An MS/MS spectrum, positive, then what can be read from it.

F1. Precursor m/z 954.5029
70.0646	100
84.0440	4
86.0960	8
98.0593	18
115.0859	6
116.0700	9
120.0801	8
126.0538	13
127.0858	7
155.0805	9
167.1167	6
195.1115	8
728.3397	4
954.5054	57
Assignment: Small ions: 167.1167 C9H15N2O+, 155.0805 C7H11N2O2+, 127.0858 C6H11N2O+, 120.0801 C8H10N+, 116.0700 C5H10NO2+, 115.0859 C5H11N2O+, 98.0593 C5H8NO+, 86.0960 C5H12N+, 70.0646 C4H8N+. Possible markers: 70.0646 (proline immonium). RT = 4.9 min

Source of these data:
Organism or sample type: Homo sapiens
MS platform: Q Exactive
Treatment: before Trikafta
Clinical group: cystic fibrosis
Title: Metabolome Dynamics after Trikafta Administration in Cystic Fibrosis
